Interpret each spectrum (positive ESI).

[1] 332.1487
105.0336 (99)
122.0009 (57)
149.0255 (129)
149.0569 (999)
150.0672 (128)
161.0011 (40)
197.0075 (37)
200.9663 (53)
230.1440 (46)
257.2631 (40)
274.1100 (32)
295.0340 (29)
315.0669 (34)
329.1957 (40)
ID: Composition C18H22NO5+; not identified further. This scan alone may not settle the call. Much of the strong signal is not assigned to this ion. RT 54 s.

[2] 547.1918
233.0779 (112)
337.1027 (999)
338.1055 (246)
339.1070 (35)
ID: Ranked ion formulas (unconfirmed): C26H31N2O11+ (100% of fragment height). RT 55 s.

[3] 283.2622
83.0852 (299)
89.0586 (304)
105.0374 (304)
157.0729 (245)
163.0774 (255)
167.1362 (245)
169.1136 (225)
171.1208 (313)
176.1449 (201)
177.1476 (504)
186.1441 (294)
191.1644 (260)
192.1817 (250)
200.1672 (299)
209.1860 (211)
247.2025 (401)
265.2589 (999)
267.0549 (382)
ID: Composition C18H35O2+; not identified further. This scan alone may not settle the call. Much of the strong signal is not assigned to this ion. RT 56 s.

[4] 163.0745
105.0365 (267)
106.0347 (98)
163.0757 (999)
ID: Ion formula probably C10H11O2+. This scan alone may not settle the call. RT 57 s.

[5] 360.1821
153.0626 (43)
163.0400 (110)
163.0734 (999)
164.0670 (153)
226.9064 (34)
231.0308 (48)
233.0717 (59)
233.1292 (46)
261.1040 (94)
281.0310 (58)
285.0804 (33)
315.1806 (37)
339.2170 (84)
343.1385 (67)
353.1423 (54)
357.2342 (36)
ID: Ion formula probably C20H26NO5+. This scan alone may not settle the call. Much of the strong signal is not assigned to this ion. RT 61 s.

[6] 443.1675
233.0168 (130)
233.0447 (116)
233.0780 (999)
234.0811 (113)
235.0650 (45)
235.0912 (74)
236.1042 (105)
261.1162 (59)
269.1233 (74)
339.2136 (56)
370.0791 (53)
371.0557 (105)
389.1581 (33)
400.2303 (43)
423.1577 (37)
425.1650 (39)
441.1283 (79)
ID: Composition C22H28NaO8+; not identified further. This scan alone may not settle the call. RT 61 s.
Annotated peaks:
  269.1233 C10H21O8+
  233.0780 C11H14NaO4+

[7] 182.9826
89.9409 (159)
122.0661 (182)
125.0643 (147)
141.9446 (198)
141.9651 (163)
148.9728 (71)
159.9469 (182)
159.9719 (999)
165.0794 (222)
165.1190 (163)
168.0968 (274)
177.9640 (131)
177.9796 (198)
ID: Reads as inorganic or metal-containing ion. This scan alone may not settle the call. RT 67 s.

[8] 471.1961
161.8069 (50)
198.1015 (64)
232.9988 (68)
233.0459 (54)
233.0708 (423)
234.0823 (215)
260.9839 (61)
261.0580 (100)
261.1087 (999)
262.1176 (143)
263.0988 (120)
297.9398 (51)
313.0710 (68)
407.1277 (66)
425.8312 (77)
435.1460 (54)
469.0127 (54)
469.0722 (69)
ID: Likely formula C24H32O8 ([M+Na]+, ion C24H32NaO8+). This scan alone may not settle the call. RT 74 s.
Annotated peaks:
  313.0710 C15H14NaO6+
  261.1087 C13H18NaO4+
  233.0459 C12H9O5+

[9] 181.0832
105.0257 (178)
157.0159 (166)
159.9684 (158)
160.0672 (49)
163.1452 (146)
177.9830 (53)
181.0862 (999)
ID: Ion formula probably C10H13O3+. This scan alone may not settle the call. RT 78 s.

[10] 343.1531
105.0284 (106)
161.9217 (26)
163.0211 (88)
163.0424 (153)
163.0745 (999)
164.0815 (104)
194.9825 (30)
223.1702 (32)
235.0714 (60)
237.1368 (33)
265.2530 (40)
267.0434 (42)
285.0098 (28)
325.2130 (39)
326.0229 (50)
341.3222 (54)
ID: Likely Di(propylene glycol) dibenzoate, CC(COCC(C)OC(=O)c1ccccc1)OC(=O)c1ccccc1 or a close isomer (C20H22O5, [M+H]+). Likely class: Benzene and substituted derivatives. This scan alone may not settle the call. RT 85 s.
Candidates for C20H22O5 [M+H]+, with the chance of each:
  Di(propylene glycol) dibenzoate, CC(COCC(C)OC(=O)c1ccccc1)OC(=O)c1ccccc1, p=39%
  2-(2-benzoyloxypropoxy)propyl benzoate, CC(COC(=O)c1ccccc1)OCC(C)OC(=O)c1ccccc1, p=9%
  3-(3-benzoyloxypropoxy)propyl benzoate, O=C(OCCCOCCCOC(=O)c1ccccc1)c1ccccc1, p=8%
  2-(1-benzoyloxypropan-2-yloxy)propyl benzoate, CC(COC(=O)c1ccccc1)OC(C)COC(=O)c1ccccc1, p=7%
  none of these, p=37%
Annotated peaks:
  163.0745 C10H11O2+

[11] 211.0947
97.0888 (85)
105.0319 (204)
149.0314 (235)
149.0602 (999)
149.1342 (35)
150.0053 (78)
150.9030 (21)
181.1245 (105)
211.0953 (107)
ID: Tentatively 2-(2-Hydroxyethoxy)ethyl benzoate, O=C(OCCOCCO)c1ccccc1 (C11H14O4, [M+H]+). RT 85 s.
Candidates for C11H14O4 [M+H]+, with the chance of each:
  2-(2-Hydroxyethoxy)ethyl benzoate, O=C(OCCOCCO)c1ccccc1, p=63%
  none of these, p=37%
Annotated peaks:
  211.0953 C11H15O4+ (precursor)
  149.0602 C9H9O2+ (C2H6O2 lost)
  105.0319 C7H5O+

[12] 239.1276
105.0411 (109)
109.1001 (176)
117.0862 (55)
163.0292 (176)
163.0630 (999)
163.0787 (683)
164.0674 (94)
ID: Composition C13H19O4+; not identified further. This scan alone may not settle the call. Much of the strong signal is not assigned to this ion. RT 87 s.

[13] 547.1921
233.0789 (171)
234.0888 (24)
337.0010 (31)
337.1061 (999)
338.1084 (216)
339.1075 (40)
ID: Ranked ion formulas (unconfirmed): C26H31N2O11+ (95% of fragment height). RT 88 s.

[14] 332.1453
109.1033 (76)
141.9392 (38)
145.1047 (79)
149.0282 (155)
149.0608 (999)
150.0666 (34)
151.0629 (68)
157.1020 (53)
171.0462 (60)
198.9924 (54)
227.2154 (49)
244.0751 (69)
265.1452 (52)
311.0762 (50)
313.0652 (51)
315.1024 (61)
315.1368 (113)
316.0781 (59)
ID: Composition C18H22NO5+; not identified further. This scan alone may not settle the call. RT 88 s.
Annotated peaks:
  265.1452 C15H21O4+ (C3HNO lost)
  244.0751 C17H10NO+ (CH12O4 lost)
  157.1020 C12H13+
  149.0608 C9H9O2+

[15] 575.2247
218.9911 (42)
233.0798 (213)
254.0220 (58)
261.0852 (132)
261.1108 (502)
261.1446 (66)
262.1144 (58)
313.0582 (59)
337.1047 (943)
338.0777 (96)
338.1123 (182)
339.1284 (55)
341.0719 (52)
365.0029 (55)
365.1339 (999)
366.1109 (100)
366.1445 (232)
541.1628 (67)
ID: Likely formula C31H36O9 ([M+Na]+, ion C31H36NaO9+). RT 90 s.
Annotated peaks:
  365.1339 C20H22NaO5+
  313.0582 C13H13O9+
  261.1446 C14H22NaO3+

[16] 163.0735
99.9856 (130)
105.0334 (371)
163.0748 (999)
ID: Likely formula C10H10O2 ([M+H]+, ion C10H11O2+). This scan alone may not settle the call. RT 90 s.
Candidates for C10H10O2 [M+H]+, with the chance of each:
  Allyl benzoate, C=CCOC(=O)c1ccccc1, p=11%
  Benzoylacetone, CC(=O)CC(=O)c1ccccc1, p=6%
  [6-(2-methoxyethenyl)cyclohexa-2,4-dien-1-ylidene]methanone, COC=CC1C=CC=CC1=C=O, p=3%
  none of these, p=80%
Annotated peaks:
  163.0748 C10H11O2+ (precursor)
  105.0334 C7H5O+ (C3H6O lost)

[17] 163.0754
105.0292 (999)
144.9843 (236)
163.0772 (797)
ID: Composition C10H11O2+; not identified further. This scan alone may not settle the call. Much of the strong signal is not assigned to this ion. RT 91 s.

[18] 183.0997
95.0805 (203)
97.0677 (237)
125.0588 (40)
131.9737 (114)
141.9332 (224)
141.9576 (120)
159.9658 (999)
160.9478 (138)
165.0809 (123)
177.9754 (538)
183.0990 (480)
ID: Reads as inorganic or metal-containing ion. RT 94 s.

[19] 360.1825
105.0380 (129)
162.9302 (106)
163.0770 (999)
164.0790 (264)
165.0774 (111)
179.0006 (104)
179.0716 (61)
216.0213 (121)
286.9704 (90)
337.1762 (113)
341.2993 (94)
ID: Likely Di(propylene glycol) dibenzoate, CC(COCC(C)OC(=O)c1ccccc1)OC(=O)c1ccccc1 or a close isomer (C20H22O5, [M+NH4]+). Likely class: Benzene and substituted derivatives. This scan alone may not settle the call. RT 94 s.
Candidates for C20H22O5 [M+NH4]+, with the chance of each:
  Di(propylene glycol) dibenzoate, CC(COCC(C)OC(=O)c1ccccc1)OC(=O)c1ccccc1, p=46%
  2-(2-benzoyloxypropoxy)propyl benzoate, CC(COC(=O)c1ccccc1)OCC(C)OC(=O)c1ccccc1, p=19%
  2-(1-benzoyloxypropan-2-yloxy)propyl benzoate, CC(COC(=O)c1ccccc1)OC(C)COC(=O)c1ccccc1, p=9%
  3-(3-benzoyloxypropoxy)propyl benzoate, O=C(OCCCOCCCOC(=O)c1ccccc1)c1ccccc1, p=8%
  none of these, p=18%
Annotated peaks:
  179.0716 C10H11O3+
  165.0774 C6H13O5+
  163.0770 C10H11O2+

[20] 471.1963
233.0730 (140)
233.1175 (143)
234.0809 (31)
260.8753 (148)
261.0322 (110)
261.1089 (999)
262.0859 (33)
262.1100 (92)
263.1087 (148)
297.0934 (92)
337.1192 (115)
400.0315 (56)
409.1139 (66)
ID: Likely formula C24H32O8 ([M+Na]+, ion C24H32NaO8+). RT 95 s.
Annotated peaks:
  297.0934 C12H18NaO7+
  263.1087 C9H20NaO7+
  261.1089 C13H18NaO4+

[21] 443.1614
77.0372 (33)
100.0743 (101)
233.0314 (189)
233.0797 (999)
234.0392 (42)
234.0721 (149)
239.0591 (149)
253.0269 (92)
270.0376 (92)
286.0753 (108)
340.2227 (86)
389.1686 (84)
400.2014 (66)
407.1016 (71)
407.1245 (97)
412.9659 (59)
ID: Ion formula probably C22H28NaO8+. This scan alone may not settle the call. RT 98 s.
Candidates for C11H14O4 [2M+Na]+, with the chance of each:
  Methylxanthoxylin, COc1cc(OC)c(C(C)=O)c(O)c1C, p=13%
  none of these, p=87%
Annotated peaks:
  233.0314 C8H9O8+

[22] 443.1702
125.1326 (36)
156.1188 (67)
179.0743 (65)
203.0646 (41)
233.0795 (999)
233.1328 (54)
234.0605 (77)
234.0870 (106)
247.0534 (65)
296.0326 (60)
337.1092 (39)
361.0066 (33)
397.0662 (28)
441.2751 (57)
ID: Ion formula probably C22H28NaO8+. This scan alone may not settle the call. RT 100 s.

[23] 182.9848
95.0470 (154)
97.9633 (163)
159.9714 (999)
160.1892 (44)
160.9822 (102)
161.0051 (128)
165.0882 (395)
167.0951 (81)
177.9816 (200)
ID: Reads as inorganic or metal-containing ion. This scan alone may not settle the call. RT 109 s.

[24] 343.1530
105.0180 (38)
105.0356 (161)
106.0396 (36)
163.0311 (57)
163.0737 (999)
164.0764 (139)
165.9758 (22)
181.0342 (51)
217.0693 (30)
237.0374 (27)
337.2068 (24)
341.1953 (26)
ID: Tentatively Di(propylene glycol) dibenzoate, CC(COCC(C)OC(=O)c1ccccc1)OC(=O)c1ccccc1 (C20H22O5, [M+H]+). This scan alone may not settle the call. RT 114 s.
Candidates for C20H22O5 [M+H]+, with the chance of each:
  Di(propylene glycol) dibenzoate, CC(COCC(C)OC(=O)c1ccccc1)OC(=O)c1ccccc1, p=58%
  2-(2-benzoyloxypropoxy)propyl benzoate, CC(COC(=O)c1ccccc1)OCC(C)OC(=O)c1ccccc1, p=6%
  3-(3-benzoyloxypropoxy)propyl benzoate, O=C(OCCCOCCCOC(=O)c1ccccc1)c1ccccc1, p=5%
  none of these, p=31%
Annotated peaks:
  163.0737 C10H11O2+

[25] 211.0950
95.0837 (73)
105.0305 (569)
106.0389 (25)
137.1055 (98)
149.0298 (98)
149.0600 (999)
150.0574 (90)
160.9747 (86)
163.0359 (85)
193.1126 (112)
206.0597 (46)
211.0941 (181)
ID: Likely 2-(2-Hydroxyethoxy)ethyl benzoate, O=C(OCCOCCO)c1ccccc1 (C11H14O4, [M+H]+). Likely class: Benzene and substituted derivatives. This scan alone may not settle the call. RT 117 s.
Candidates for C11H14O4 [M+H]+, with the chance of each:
  2-(2-Hydroxyethoxy)ethyl benzoate, O=C(OCCOCCO)c1ccccc1, p=76%
  none of these, p=24%
Annotated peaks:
  211.0941 C11H15O4+ (precursor)
  149.0600 C9H9O2+ (C2H6O2 lost)

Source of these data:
Acquired on: maXis
Method: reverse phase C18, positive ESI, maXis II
Run type: blank
Data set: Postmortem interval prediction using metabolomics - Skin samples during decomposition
